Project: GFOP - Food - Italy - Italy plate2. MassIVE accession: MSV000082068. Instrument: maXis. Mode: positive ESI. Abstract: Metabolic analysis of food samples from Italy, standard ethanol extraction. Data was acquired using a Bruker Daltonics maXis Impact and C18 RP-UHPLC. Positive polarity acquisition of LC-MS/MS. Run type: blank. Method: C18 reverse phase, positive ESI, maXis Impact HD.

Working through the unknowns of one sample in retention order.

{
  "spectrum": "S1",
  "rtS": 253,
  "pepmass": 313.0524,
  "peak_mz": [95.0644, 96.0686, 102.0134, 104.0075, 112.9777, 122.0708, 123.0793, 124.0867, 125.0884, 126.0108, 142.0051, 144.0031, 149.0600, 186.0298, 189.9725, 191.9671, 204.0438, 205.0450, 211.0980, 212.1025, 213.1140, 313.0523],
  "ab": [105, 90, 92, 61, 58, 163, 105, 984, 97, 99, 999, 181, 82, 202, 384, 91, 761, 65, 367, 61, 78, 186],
  "annotation": ["", "", "", "", "", "C6H8N3+", "", "C6H10N3+", "", "C6H5ClN+", "C6H5ClNO+", "", "C9H9O2+", "", "C6H5ClNO2S+", "", "C11H9ClN2+•", "", "C12H11N4+", "", "C12H13N4+", "C12H14ClN4O2S+ (precursor)"]
}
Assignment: Tentatively Cc1cc(C)nc(NS(=O)(=O)c2ccc(N)c(Cl)c2)n1 (C12H13ClN4O2S, [M+H]+). Likely class: Benzene and substituted derivatives. (p = 0.65).
Chance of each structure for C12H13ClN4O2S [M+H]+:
  Cc1cc(C)nc(NS(=O)(=O)c2ccc(N)c(Cl)c2)n1 65%
  Cc1cc(C)nc(NS(=O)(=O)c2ccc(N)cc2Cl)n1 5%
  other 30%

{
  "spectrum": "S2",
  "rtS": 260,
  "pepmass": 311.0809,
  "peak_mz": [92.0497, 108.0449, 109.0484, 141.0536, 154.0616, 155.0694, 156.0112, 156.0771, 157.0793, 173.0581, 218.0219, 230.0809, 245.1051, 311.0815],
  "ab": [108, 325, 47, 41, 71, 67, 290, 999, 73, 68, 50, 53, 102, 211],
  "annotation": ["C6H6N+", "C6H6NO+", "", "C7H9O3+", "C6H8N3O2+", "C8H11O3+", "C6H6NO2S+", "C6H10N3O2+", "", "", "C6H8N3O4S+", "", "", "C12H15N4O4S+ (precursor)"]
}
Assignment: [M+H]+ of C12H14N4O4S, probably Sulfadimethoxine, COc1cc(NS(=O)(=O)c2ccc(N)cc2)nc(OC)n1. Likely class: Benzene and substituted derivatives. (p = 0.79).
Chance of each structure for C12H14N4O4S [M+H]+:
  Sulfadimethoxine, COc1cc(NS(=O)(=O)c2ccc(N)cc2)nc(OC)n1 79%
  sulphamoprine, COc1cc(OC)nc(NS(=O)(=O)c2ccc(N)cc2)n1 9%
  Sulfadoxine, COc1ncnc(NS(=O)(=O)c2ccc(N)cc2)c1OC 5%
  other 7%

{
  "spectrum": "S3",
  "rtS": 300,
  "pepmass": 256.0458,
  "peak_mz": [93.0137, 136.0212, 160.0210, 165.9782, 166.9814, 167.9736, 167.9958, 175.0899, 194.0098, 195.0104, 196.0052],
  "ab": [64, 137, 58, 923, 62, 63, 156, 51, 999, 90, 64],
  "annotation": ["", "C7H6NS+", "C9H6NS+", "C7H4NS2+", "", "", "", "", "C9H8NS2+", "", ""]
}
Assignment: [M+H]+ of C11H13NO2S2, probably 2-[2-(1,3-benzothiazol-2-ylsulfanyl)ethoxy]ethanol, OCCOCCSc1nc2ccccc2s1. Likely class: Benzothiazoles. (p = 0.78).
Chance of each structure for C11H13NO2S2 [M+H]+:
  2-[2-(1,3-benzothiazol-2-ylsulfanyl)ethoxy]ethanol, OCCOCCSc1nc2ccccc2s1 78%
  other 22%

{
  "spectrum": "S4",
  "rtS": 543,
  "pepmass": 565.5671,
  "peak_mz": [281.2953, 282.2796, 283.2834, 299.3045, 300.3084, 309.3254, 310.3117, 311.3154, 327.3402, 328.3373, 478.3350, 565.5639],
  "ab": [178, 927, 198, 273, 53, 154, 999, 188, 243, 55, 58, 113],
  "annotation": ["C18H37N2+", "C18H36NO+", "", "C18H39N2O+", "", "C20H41N2+", "C20H40NO+", "", "", "", "", "C36H73N2O2+ (precursor)"]
}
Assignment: Likely N-[2-(hexadecanoylamino)ethyl]octadecanamide, CCCCCCCCCCCCCCCCCC(=O)NCCNC(=O)CCCCCCCCCCCCCCC or a close isomer (C36H72N2O2, [M+H]+). Likely class: Fatty Acyls. (p = 0.73).
Chance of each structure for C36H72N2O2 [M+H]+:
  N-[2-(hexadecanoylamino)ethyl]octadecanamide, CCCCCCCCCCCCCCCCCC(=O)NCCNC(=O)CCCCCCCCCCCCCCC 73%
  other 27%

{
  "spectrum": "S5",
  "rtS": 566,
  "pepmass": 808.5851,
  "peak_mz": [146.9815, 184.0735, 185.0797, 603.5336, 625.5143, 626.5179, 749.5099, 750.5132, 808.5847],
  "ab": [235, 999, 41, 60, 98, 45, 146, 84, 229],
  "annotation": ["C2H5NaO4P+", "", "", "", "", "", "C41H75NaO8P+", "", "C44H84NNaO8P+ (precursor)"]
}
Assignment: Tentative composition C44H84NNaO8P+. Another ion of the same compound would help confirm this. (p = 0.55)

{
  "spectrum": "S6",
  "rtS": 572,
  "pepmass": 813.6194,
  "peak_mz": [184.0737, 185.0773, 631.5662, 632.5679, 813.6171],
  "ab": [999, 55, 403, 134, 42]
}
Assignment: Tentative composition C46H87NO8P+.

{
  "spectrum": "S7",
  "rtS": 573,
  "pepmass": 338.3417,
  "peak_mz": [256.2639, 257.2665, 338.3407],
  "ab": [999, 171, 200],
  "annotation": ["C16H34NO+", "", "C22H44NO+ (precursor)"]
}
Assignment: Likely N-cyclohexylhexadecanamide, CCCCCCCCCCCCCCCC(=O)NC1CCCCC1 or a close isomer (C22H43NO, [M+H]+). Likely class: Fatty Acyls. (p = 0.75).
Chance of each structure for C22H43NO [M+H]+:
  N-cyclohexylhexadecanamide, CCCCCCCCCCCCCCCC(=O)NC1CCCCC1 75%
  other 25%

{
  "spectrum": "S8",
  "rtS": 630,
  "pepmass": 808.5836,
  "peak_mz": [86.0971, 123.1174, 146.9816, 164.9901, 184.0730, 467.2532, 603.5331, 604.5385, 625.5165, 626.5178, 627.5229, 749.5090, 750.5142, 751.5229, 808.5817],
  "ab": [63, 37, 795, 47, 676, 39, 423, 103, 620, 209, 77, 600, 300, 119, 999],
  "annotation": ["C5H12N+", "C9H15+", "C2H5NaO4P+", "", "", "C23H41NaO6P+", "", "", "", "", "", "C41H75NaO8P+", "", "C41H77NaO8P+", "C44H84NNaO8P+ (precursor)"]
}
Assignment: C44H84NNaO8P+; most likely C44H84NO8P as [M+Na]+. No structure assigned. Likely class: Glycerophospholipids. (p = 0.70)

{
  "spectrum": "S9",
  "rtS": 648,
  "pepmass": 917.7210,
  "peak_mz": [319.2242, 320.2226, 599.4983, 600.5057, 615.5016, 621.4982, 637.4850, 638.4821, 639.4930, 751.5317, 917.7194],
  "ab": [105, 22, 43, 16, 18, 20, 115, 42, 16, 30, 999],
  "annotation": ["C18H32NaO3+", "", "C37H68NaO4+", "", "C39H67O5+", "", "C41H65O5+", "", "C39H68NaO5+", "", "C57H98NaO7+ (precursor)"]
}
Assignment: Tentative composition C57H98NaO7+.

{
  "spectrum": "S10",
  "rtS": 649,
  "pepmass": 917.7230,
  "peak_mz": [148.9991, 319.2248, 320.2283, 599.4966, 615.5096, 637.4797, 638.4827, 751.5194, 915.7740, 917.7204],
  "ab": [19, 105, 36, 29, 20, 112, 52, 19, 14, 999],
  "annotation": ["", "", "", "C37H68NaO4+", "", "", "", "", "", "C57H98NaO7+ (precursor)"]
}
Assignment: Tentative composition C57H98NaO7+.

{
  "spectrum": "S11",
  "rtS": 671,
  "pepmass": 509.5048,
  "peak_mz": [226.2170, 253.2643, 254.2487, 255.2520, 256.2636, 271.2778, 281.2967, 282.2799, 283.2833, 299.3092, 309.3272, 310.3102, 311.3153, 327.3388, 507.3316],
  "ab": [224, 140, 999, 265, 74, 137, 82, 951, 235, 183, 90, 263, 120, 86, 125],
  "annotation": ["C14H28NO+", "C16H33N2+", "C16H32NO+", "", "C16H34NO+", "", "C18H37N2+", "C18H36NO+", "", "", "C20H41N2+", "C20H40NO+", "", "C20H43N2O+", ""]
}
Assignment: Tentatively N-[2-(tetradecanoylamino)ethyl]hexadecanamide, CCCCCCCCCCCCCCCC(=O)NCCNC(=O)CCCCCCCCCCCCC or a related isomer (C32H64N2O2, [M+H]+). Likely class: Fatty Acyls. (p = 0.50).
Chance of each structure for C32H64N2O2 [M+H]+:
  N-[2-(tetradecanoylamino)ethyl]hexadecanamide, CCCCCCCCCCCCCCCC(=O)NCCNC(=O)CCCCCCCCCCCCC 50%
  other 50%

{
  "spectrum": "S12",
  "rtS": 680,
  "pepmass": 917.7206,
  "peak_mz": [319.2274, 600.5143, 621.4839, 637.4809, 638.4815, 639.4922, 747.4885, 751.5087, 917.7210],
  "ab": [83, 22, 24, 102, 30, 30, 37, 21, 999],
  "annotation": ["C20H31O3+", "C39H68O4+•", "", "", "", "C39H68NaO5+", "", "", "C57H98NaO7+ (precursor)"]
}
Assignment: Tentative composition C57H98NaO7+.

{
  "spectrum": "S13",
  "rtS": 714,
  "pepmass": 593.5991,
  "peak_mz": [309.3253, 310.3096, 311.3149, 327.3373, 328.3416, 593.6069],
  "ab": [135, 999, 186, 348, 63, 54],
  "annotation": ["C20H41N2+", "C20H40NO+", "", "C20H43N2O+", "", ""]
}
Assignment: Likely CCCCCCCCCCCCCCCCCC(=O)NCCNC(=O)CCCCCCCCCCCCCCCCC or a close isomer (C38H76N2O2, [M+H]+). Likely class: Fatty Acyls. (p = 0.75).
Chance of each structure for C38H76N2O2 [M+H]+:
  CCCCCCCCCCCCCCCCCC(=O)NCCNC(=O)CCCCCCCCCCCCCCCCC 75%
  other 25%

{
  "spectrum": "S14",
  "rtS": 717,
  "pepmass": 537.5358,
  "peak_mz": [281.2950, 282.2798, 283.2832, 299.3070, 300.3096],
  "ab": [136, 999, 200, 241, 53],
  "annotation": ["C18H37N2+", "C18H36NO+", "", "C18H39N2O+", ""]
}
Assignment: Tentatively N-[2-(hexadecanoylamino)ethyl]hexadecanamide, CCCCCCCCCCCCCCCC(=O)NCCNC(=O)CCCCCCCCCCCCCCC or a related isomer (C34H68N2O2, [M+H]+). Likely class: Fatty Acyls. (p = 0.68).
Chance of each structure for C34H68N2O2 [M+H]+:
  N-[2-(hexadecanoylamino)ethyl]hexadecanamide, CCCCCCCCCCCCCCCC(=O)NCCNC(=O)CCCCCCCCCCCCCCC 68%
  other 32%

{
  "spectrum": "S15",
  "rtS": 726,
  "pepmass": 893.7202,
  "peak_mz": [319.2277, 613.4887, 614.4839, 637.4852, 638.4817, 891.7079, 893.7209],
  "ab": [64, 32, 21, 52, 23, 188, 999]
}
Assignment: Tentative composition C55H98NaO7+. This scan alone may not settle the call.

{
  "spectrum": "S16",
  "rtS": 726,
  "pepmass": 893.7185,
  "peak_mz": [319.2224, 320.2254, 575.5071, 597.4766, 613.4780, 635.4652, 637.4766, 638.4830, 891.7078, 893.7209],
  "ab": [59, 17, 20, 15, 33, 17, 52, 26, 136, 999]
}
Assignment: Tentative composition C55H98NaO7+. This scan alone may not settle the call.

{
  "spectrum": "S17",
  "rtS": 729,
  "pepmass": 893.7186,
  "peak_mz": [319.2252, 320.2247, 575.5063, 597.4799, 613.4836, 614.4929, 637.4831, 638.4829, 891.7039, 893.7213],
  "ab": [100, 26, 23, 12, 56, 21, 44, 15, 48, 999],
  "annotation": ["", "", "C37H67O4+", "", "", "C39H66O5+•", "C39H66NaO5+", "", "", "C55H98NaO7+ (precursor)"]
}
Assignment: Tentative composition C55H98NaO7+.

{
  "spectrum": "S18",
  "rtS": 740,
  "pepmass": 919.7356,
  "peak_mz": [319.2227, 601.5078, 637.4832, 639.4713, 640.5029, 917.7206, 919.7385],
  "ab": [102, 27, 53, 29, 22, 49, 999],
  "annotation": ["C18H32NaO3+", "", "", "", "", "", "C57H100NaO7+ (precursor)"]
}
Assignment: Tentative composition C57H100NaO7+.

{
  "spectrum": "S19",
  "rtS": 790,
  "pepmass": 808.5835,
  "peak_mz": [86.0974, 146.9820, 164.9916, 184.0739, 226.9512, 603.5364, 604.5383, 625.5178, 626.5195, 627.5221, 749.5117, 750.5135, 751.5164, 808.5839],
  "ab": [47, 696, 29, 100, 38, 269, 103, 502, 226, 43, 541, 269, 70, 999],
  "annotation": ["C5H12N+", "C2H5NaO4P+", "C2H7NaO5P+", "", "", "C39H71O4+", "", "", "", "", "C41H75NaO8P+", "", "", "C44H84NNaO8P+ (precursor)"]
}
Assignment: C44H84NNaO8P+; most likely C44H84NO8P as [M+Na]+. No structure assigned. Likely class: Glycerophospholipids. (p = 0.71)

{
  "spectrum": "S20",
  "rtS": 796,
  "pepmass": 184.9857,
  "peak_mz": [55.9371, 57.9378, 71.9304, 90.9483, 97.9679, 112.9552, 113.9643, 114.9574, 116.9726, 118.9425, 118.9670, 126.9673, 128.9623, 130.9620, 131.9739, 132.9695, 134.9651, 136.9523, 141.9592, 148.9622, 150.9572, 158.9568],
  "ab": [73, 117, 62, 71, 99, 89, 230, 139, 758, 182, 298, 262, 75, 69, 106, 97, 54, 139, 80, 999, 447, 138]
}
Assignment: Reads as inorganic or metal-containing ion. (p = 0.80)
